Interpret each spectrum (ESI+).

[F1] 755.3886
* 229.156  999
* 440.248  693
* 212.102  672 C9H14N3O3+
* 441.252  182
* 213.108  181
* 230.162  175
* 316.151  131
* 309.152  101
* 211.144  79 C11H19N2O2+
* 300.136  66
* 155.082  65 C7H11N2O2+
* 203.071  65 C12H11O3+
* 325.180  64
* 344.182  64
* 326.193  60
* 184.101  56
* 245.123  55
* 549.379  55
* 504.184  52
* 554.340  52
* 227.095  50 C12H11N4O+
* 343.197  48
Annotation?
Ion C33H55N8O12+, likely [M+H]+ of C33H54N8O12; structure open. (p = 0.70). Retention 2.5 min.

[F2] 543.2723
* 215.140  999 C10H19N2O3+
* 244.170  472 C16H22NO+
* 227.105  378
* 373.166  315 C21H25O6+
* 216.135  236 C9H18N3O3+
* 199.067  201
* 376.184  193
* 70.061  185
* 338.131  173
* 284.104  169
* 368.962  161
* 181.096  157 C9H13N2O2+
* 245.163  157
* 226.124  153 C15H16NO+
* 258.112  150 C15H16NO3+
* 374.171  150
* 378.122  150
* 442.479  145
* 71.067  138
* 126.054  138 C6H8NO2+
* 271.210  138 C13H27N4O2+
* 401.215  138
What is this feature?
Ion formula probably C24H39N4O10+. Another ion of the same compound would help confirm this. (p = 0.52). Retention 2.0 min.

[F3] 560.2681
* 245.115  999
* 169.096  251 C8H13N2O2+
* 141.102  121 C7H13N2O+
* 246.117  110
* 120.081  78 C8H10N+
* 316.164  67
* 298.155  62 C17H20N3O2+
* 217.135  51 C13H17N2O+
* 392.180  48
* 170.096  31
* 560.273  21 precursor
* 70.063  20
What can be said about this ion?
[M+H]+ of C27H37N5O8; probably CC(N)C(=O)N1CCCC1C(=O)NC(Cc1ccccc1)C(=O)N1CCCC1C(=O)NC(CCC(=O)O)C(=O)O or a near isomer. Class: Polypeptides. (p = 0.78). Retention 2.3 min.
Chance of each structure for C27H37N5O8 [M+H]+: CC(N)C(=O)N1CCCC1C(=O)NC(Cc1ccccc1)C(=O)N1CCCC1C(=O)NC(CCC(=O)O)C(=O)O (0.78); not listed (0.22)

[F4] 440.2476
* 244.128  999
* 230.110  567
* 169.131  462
* 147.076  446 C5H11N2O3+
* 229.153  300 C11H21N2O3+
* 70.068  243
* 130.048  227
* 211.146  203
* 203.103  159 C8H15N2O4+
* 326.208  119 C16H28N3O4+
* 170.129  108 C8H16N3O+
* 212.100  108
* 184.158  105
* 327.214  105
* 245.125  97 C9H17N4O4+
* 183.147  92
* 114.093  86 C6H12NO+
* 116.069  86
* 196.056  86 C4H10N3O6+
* 390.169  86
* 192.025  81 C4H6N3O6+
* 227.181  78 C17H23+
Best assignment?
Ion C20H34N5O6+, likely [M+H]+ of C20H33N5O6; structure open. This scan alone may not settle the call. (p = 0.78). Retention 0.7 min.
Chance of each structure for C20H33N5O6 [M+H]+: CC(C)C(NC(=O)C1CCCN1)C(=O)N1CCCC1C(=O)NC(CCC(N)=O)C(=O)O (in silico) (0.17); not listed (0.83)

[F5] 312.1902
* 213.124  999 C10H17N2O3+ loss of C5H9NO
* 214.120  145
* 137.973  121
* 294.919  104
* 116.069  94 C5H10NO2+
* 272.208  94
* 179.047  91
* 197.134  91
* 304.126  91
* 216.998  77
* 169.140  71
* 172.071  71 C6H10N3O3+
* 195.075  71 C9H11N2O3+
* 171.144  67
* 227.113  67
* 258.903  64
* 213.244  54
Identity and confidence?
[M+H]+ of C15H25N3O4; probably Val-pro-pro, CC(C)C(N)C(=O)N1CCCC1C(=O)N1CCCC1C(=O)O or a near isomer. (p = 0.77). Retention 1.7 min.
Chance of each structure for C15H25N3O4 [M+H]+: Val-pro-pro, CC(C)C(N)C(=O)N1CCCC1C(=O)N1CCCC1C(=O)O (0.77); not listed (0.23)

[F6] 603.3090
* 244.130  999 C10H18N3O4+
* 197.126  201
* 169.133  176 C9H17N2O+
* 261.124  171
* 147.076  139 C5H11N2O3+
* 227.101  85
* 407.189  69
* 326.169  61
* 603.307  57 precursor
* 233.127  56 C13H17N2O2+
* 360.196  56
* 504.248  50 C24H34N5O7+ loss of C5H9NO
* 70.062  46
* 327.170  46
* 228.106  43 C7H18NO7+
* 314.171  40
* 170.135  40
* 136.076  39
* 245.125  38
* 137.077  38
* 101.068  37
* 130.048  33
Best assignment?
[M+H]+ of C29H42N6O8; probably CC(C)C(N)C(=O)N1CCCC1C(=O)NC(Cc1ccc(O)cc1)C(=O)N1CCCC1C(=O)NC(CCC(N)=O)C(=O)O or a near isomer. Class: Polypeptides. (p = 0.77). Retention 2.1 min.
Chance of each structure for C29H42N6O8 [M+H]+: CC(C)C(N)C(=O)N1CCCC1C(=O)NC(Cc1ccc(O)cc1)C(=O)N1CCCC1C(=O)NC(CCC(N)=O)C(=O)O (0.77); not listed (0.23)

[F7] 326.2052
* 213.124  999 C10H17N2O3+
* 116.069  261 C5H10NO2+
* 172.042  253
* 183.150  165 C10H19N2O+
* 86.097  135 C5H12N+
* 70.064  120 C4H8N+
* 229.155  108 C11H21N2O3+ loss of C5H7NO
* 190.031  106
* 146.024  91
* 214.123  90 C14H16NO+
* 181.100  81 C14H13+
* 233.099  80
* 255.143  70
* 195.120  68
* 161.082  66 C7H13O4+
* 227.047  66
* 211.090  65
* 267.100  65
* 215.130  63
* 222.061  61
* 226.122  61 C15H16NO+
* 182.101  60
Identity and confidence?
Ion formula probably C16H28N3O4+. (p = 0.58). Retention 1.9 min.
Chance of each structure for C16H27N3O4 [M+H]+: Ile-Pro-Pro, CCC(C)C(N)C(=O)N1CCCC1C(=O)N1CCCC1C(=O)O (0.38); Leu-Pro-Pro, CC(C)CC(N)C(=O)N1CCCC1C(=O)N1CCCC1C(=O)O (0.13); not listed (0.49)

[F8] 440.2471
* 212.104  999
* 196.062  345
* 183.149  314 C10H19N2O+
* 229.155  303 C11H21N2O3+
* 327.165  295 C14H23N4O5+
* 230.114  261 C9H16N3O4+
* 211.144  247 C11H19N2O2+
* 213.097  208 C8H13N4O3+
* 167.084  180 C13H11+
* 184.110  176
* 310.142  132
* 244.161  129
* 70.061  113
* 227.102  106 C10H15N2O4+
* 171.077  103 C7H11N2O3+
* 185.172  101
* 125.076  96
* 328.161  96 C13H22N5O5+
* 185.099  84
* 293.131  82 C18H17N2O2+
* 286.170  79 C8H24N5O6+
* 198.125  73
Annotation?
Ion C20H34N5O6+, likely [M+H]+ of C20H33N5O6; structure open. This scan alone may not settle the call. (p = 0.74). Retention 2.0 min.

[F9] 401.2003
* 302.135  999 C12H20N3O6+ loss of C5H9NO
* 155.078  486
* 205.080  486 C7H13N2O5+
* 169.134  138 C9H17N2O+
* 70.061  136
* 303.134  121 C16H19N2O4+ loss of CH10N2O3
* 173.084  103
* 208.142  92
* 185.128  84 C9H17N2O2+
* 111.077  77
* 159.082  75 C11H11O+
* 171.136  69
* 72.080  67 C4H10N+
* 336.117  67
* 249.171  65
* 242.187  63 C12H24N3O2+
* 150.057  61 C8H8NO2+
* 199.138  61
* 302.716  61
* 152.101  59 C4H14N3O3+
* 281.124  59 C12H17N4O4+
* 284.129  59
Annotation?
Ion formula probably C17H29N4O7+. This scan alone may not settle the call. (p = 0.72). Retention 0.7 min.
Chance of each structure for C17H28N4O7 [M+H]+: CC(C)C(N)C(=O)N1CCCC1C(=O)NCC(=O)NC(CCC(=O)O)C(=O)O (in silico) (0.13); not listed (0.87)

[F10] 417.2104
* 155.080  999 C7H11N2O2+
* 127.085  600 C6H11N2O+
* 156.088  230
* 120.078  166
* 217.136  145
* 263.148  125
* 71.067  118
* 245.126  108
* 159.098  105
* 371.315  103
* 244.133  100 C15H18NO2+
* 247.113  98 C18H15O+
* 143.066  93
* 110.071  88 C5H8N3+
* 212.131  86
* 219.135  86
* 243.057  83
* 116.072  81 C5H10NO2+
* 138.026  78
* 233.079  76 C13H13O4+
* 311.946  76
* 336.094  76
What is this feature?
Ion C21H29N4O5+, likely [M+H]+ of C21H28N4O5; structure open. Class: Polypeptides. This scan alone may not settle the call. (p = 0.85). Retention 2.4 min.
Chance of each structure for C21H28N4O5 [M+H]+: NCC(=O)N1CCCC1C(=O)NC(Cc1ccccc1)C(=O)N1CCCC1C(=O)O (in silico) (0.12); not listed (0.88)

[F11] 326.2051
* 213.124  999 C10H17N2O3+
* 172.041  264
* 214.124  247 C14H16NO+
* 86.097  241 C5H12N+
* 70.064  195 C4H8N+
* 166.098  169 C8H12N3O+
* 191.037  163
* 190.030  150
* 116.069  127 C5H10NO2+
* 107.049  120 C7H7O+
* 168.065  117 C8H10NO3+
* 304.126  114
* 85.047  111
* 148.997  107
* 181.091  107
* 184.158  107
* 146.022  104
* 244.135  101 C15H18NO2+ loss of CH10N2O2
* 97.990  98
* 115.034  94
* 183.144  91
* 222.003  91
Which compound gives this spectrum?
Ion formula probably C16H28N3O4+. (p = 0.58). Retention 0.7 min.
Chance of each structure for C16H27N3O4 [M+H]+: Ile-Pro-Pro, CCC(C)C(N)C(=O)N1CCCC1C(=O)N1CCCC1C(=O)O (0.38); Leu-Pro-Pro, CC(C)CC(N)C(=O)N1CCCC1C(=O)N1CCCC1C(=O)O (0.12); not listed (0.50)

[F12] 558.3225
* 263.139  999 C14H19N2O3+
* 360.192  929 C19H26N3O4+
* 361.195  164
* 264.141  115
* 195.115  70
* 199.141  70
* 171.148  61 C9H19N2O+
* 70.063  41 C4H8N+
* 362.198  41
* 327.207  39
* 213.124  25
* 126.054  24
* 265.141  21
* 200.147  20
Which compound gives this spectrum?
[M+H]+ of C29H43N5O6; probably CC(C)C(N)C(=O)NC(C(=O)N1CCCC1C(=O)N1CCCC1C(=O)NC(Cc1ccccc1)C(=O)O)C(C)C or a near isomer. Class: Polypeptides. (p = 0.78). Retention 2.6 min.
Chance of each structure for C29H43N5O6 [M+H]+: CC(C)C(N)C(=O)NC(C(=O)N1CCCC1C(=O)N1CCCC1C(=O)NC(Cc1ccccc1)C(=O)O)C(C)C (0.78); not listed (0.22)

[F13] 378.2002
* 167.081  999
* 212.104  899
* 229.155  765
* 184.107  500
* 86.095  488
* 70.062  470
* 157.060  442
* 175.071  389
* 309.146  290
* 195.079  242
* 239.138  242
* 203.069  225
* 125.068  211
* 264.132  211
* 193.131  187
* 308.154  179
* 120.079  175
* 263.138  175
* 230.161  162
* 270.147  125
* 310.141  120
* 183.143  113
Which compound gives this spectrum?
Reads as magnesium adduct ion (MgC18H30N2O5+). (p = 0.60). Retention 2.5 min.

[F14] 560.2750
* 245.114  999 C10H17N2O5+
* 217.121  296
* 169.095  198
* 203.105  186
* 231.102  165 C14H15O3+
* 212.146  155
* 186.075  122
* 141.103  104 C7H13N2O+
* 229.154  100 C11H21N2O3+
* 331.153  96
* 246.120  94
* 218.127  92
* 130.070  90
* 211.142  90
* 348.141  88
* 104.064  82
* 116.069  82
* 200.147  82
* 300.157  82
* 321.132  82
* 173.125  79
* 225.127  79 C16H17O+
Best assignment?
[M+H]+ of C27H37N5O8; probably CC(N)C(=O)N1CCCC1C(=O)NC(Cc1ccccc1)C(=O)N1CCCC1C(=O)NC(CCC(=O)O)C(=O)O or a near isomer. This scan alone may not settle the call. (p = 0.72). Retention 2.1 min.
Chance of each structure for C27H37N5O8 [M+H]+: CC(N)C(=O)N1CCCC1C(=O)NC(Cc1ccccc1)C(=O)N1CCCC1C(=O)NC(CCC(=O)O)C(=O)O (0.72); not listed (0.28)

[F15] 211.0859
* 168.067  999
* 211.089  976 precursor
* 196.062  435
* 183.092  232 C12H11N2+ loss of CO
* 197.071  149 C12H9N2O+ loss of CH2
* 184.094  99
* 169.070  65
* 182.081  43
* 181.074  36
* 159.010  35
* 180.080  31
* 170.079  28
* 98.060  27
* 192.060  25
* 198.096  25
* 185.058  23
* 154.073  22
* 140.048  21
Annotation?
[M+H]+ of C13H10N2O, probably Pyocyanin, C[n+]1c2ccccc2nc2c([O-])cccc21. Class: Diazanaphthalenes. (p = 0.89). Retention 1.6 min.
Chance of each structure for C13H10N2O [M+H]+: Pyocyanin, C[n+]1c2ccccc2nc2c([O-])cccc21 (0.89); not listed (0.11)

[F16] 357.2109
* 244.128  999 C10H18N3O4+
* 147.074  376
* 227.100  189 C10H15N2O4+
* 148.075  135 C9H10NO+
* 86.091  132
* 70.059  120
* 129.101  104 C6H13N2O+
* 130.053  88
* 126.054  78 C6H8NO2+
* 175.095  62
* 78.066  59
* 280.110  59
* 102.038  57
* 183.156  57
* 185.111  57
* 276.102  57
* 353.156  57
* 89.043  55
* 184.153  55
* 84.039  50
* 140.101  50
* 339.081  50
Annotation?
Ion C16H29N4O5+, likely [M+H]+ of C16H28N4O5; structure open. This scan alone may not settle the call. (p = 0.83). Retention 0.9 min.
Chance of each structure for C16H28N4O5 [M+H]+: Ile-Pro-Gln, CCC(C)C(N)C(=O)N1CCCC1C(=O)NC(CCC(N)=O)C(=O)O (0.10); Leu-Pro-Gln, CC(C)CC(N)C(=O)N1CCCC1C(=O)NC(CCC(N)=O)C(=O)O (0.07); not listed (0.83)

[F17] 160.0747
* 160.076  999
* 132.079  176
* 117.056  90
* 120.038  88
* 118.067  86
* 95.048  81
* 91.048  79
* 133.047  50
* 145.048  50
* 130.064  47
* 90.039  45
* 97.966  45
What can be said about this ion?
Ion C10H10NO+, likely [M+H]+ of C10H9NO; structure open. Retention 2.0 min.

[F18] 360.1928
* 229.154  999 C11H21N2O3+
* 230.160  262
* 247.130  247
* 201.120  234
* 181.062  196
* 217.140  158
* 70.061  155
* 104.056  145
* 141.098  127
* 182.079  104 C9H12NO3+
* 110.071  94 C5H8N3+
* 209.054  94
* 120.076  89 C3H10N3O2+
* 225.130  86 C13H21OS+
* 153.062  84
* 199.067  84
* 301.122  84 C13H21N2O4S+ loss of C3H9N
* 228.134  81 C10H18N3O3+
* 118.076  79
* 299.139  76 C14H23N2O3S+ loss of C2H7NO
* 134.019  74
* 197.122  71
What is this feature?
Ion formula probably C16H30N3O4S+. This scan alone may not settle the call. (p = 0.65). Retention 2.1 min.
Chance of each structure for C16H29N3O4S [M+H]+: Met-Pro-Ile, CCC(C)C(NC(=O)C1CCCN1C(=O)C(N)CCSC)C(=O)O (0.11); CSCCC(N)C(=O)N1CCC(C(=O)NC(C(=O)O)C(C)C)CC1 (0.08); Met-Pro-Leu, CSCCC(N)C(=O)N1CCCC1C(=O)NC(CC(C)C)C(=O)O (0.07); not listed (0.74)

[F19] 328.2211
* 215.140  999 C10H19N2O3+
* 229.152  437 C11H21N2O3+ loss of C5H9NO
* 70.064  189 C4H8N+
* 173.043  116
* 216.145  112
* 183.149  110 C10H19N2O+
* 86.094  77
* 129.099  71
* 98.054  66
* 169.124  65
* 72.081  61 C4H10N+
* 71.067  56
* 146.025  56
* 174.038  55
* 185.157  54
* 230.160  49
* 250.088  41
* 197.129  40 C10H17N2O2+
* 213.124  38
* 251.087  38
* 108.061  37
* 82.064  36
Which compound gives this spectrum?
Tentatively Ile-Pro-Val, CCC(C)C(N)C(=O)N1CCCC1C(=O)NC(C(=O)O)C(C)C or a related isomer (C16H29N3O4, [M+H]+). This scan alone may not settle the call. (p = 0.51). Retention 2.1 min.
Chance of each structure for C16H29N3O4 [M+H]+: Ile-Pro-Val, CCC(C)C(N)C(=O)N1CCCC1C(=O)NC(C(=O)O)C(C)C (0.22); Leu-Pro-Val, CC(C)CC(N)C(=O)N1CCCC1C(=O)NC(C(=O)O)C(C)C (0.10); not listed (0.68)

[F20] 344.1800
* 116.070  999 C5H10NO2+
* 227.103  765 C10H15N2O4+
* 201.123  568 C9H17N2O3+
* 72.077  357
* 70.066  237 C4H8N+
* 196.063  171
* 183.116  166 C14H15+
* 180.106  146
* 257.050  131
* 202.138  117
* 263.094  114
* 209.097  111
* 255.112  106 C15H15N2O2+ loss of H11NO4
* 102.055  100 C4H8NO2+
* 84.045  97 C4H6NO+
* 126.061  97
* 152.062  94
* 108.041  86
* 166.063  86
* 298.065  86
* 194.133  83
* 85.029  80 C4H5O2+
Which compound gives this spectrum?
Ion formula probably C15H26N3O6+. This scan alone may not settle the call. (p = 0.68). Retention 0.7 min.
Chance of each structure for C15H25N3O6 [M+H]+: Glu-Val-Pro, CC(C)C(NC(=O)C(N)CCC(=O)O)C(=O)N1CCCC1C(=O)O (0.09); Val-Glu-Pro, CC(C)C(N)C(=O)NC(CCC(=O)O)C(=O)N1CCCC1C(=O)O (0.08); not listed (0.83)

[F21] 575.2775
* 428.214  999
* 217.132  525
* 245.128  347 C14H17N2O2+
* 226.120  337
* 120.081  220 C8H10N+
* 331.164  209
* 314.140  154
* 215.139  133 C10H19N2O3+
* 429.215  126
* 218.137  111
* 332.143  93 C13H22N3O7+
* 70.062  91
* 234.111  90
* 251.147  87
* 323.168  87
* 121.087  85
* 231.105  79
* 185.120  78
* 229.155  76 C11H21N2O3+
* 244.129  76 C10H18N3O4+
* 216.098  70 C8H14N3O4+
* 230.115  67 C9H16N3O4+
Best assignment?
[M+H]+ of C27H38N6O8; probably NC(=O)CCC(NC(=O)C1CCCN1C(=O)C1CCCN1C(=O)C(N)Cc1ccccc1)C(=O)NC(CO)C(=O)O or a near isomer. Class: Polypeptides. (p = 0.71). Retention 2.0 min.
Chance of each structure for C27H38N6O8 [M+H]+: NC(=O)CCC(NC(=O)C1CCCN1C(=O)C1CCCN1C(=O)C(N)Cc1ccccc1)C(=O)NC(CO)C(=O)O (0.71); not listed (0.29)

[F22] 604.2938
* 244.131  999
* 261.125  914
* 197.130  670 C10H17N2O2+
* 169.133  589 C9H17N2O+
* 233.126  541 C8H17N4O4+
* 136.077  511 C8H10NO+
* 245.119  442
* 360.195  440
* 489.234  398 C24H33N4O7+
* 229.146  350
* 326.169  320
* 227.098  267 C5H15N4O6+
* 198.132  262
* 116.072  228 C5H10NO2+
* 441.230  198
* 505.239  186
* 461.244  184
* 343.181  159 C11H27N4O8+
* 327.176  138
* 147.075  127 C5H11N2O3+
* 201.125  122 C9H17N2O3+
* 361.199  122
Annotation?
Ion formula probably C29H42N5O9+. (p = 0.58). Retention 2.1 min.
Chance of each structure for C29H41N5O9 [M+H]+: beta-casochemotide-1, CC(C)C(NC(=O)C1CCCN1C(=O)C(N)Cc1ccc(O)cc1)C(=O)NC(CCC(=O)O)C(=O)N1CCCC1C(=O)O (0.38); not listed (0.62)

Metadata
Sample origin: Pseudomonas aeruginosa
Instrument: microTOF LC
Extract: ethyl acetate/methanol
Genotype: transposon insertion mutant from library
Strain: PA14
Title: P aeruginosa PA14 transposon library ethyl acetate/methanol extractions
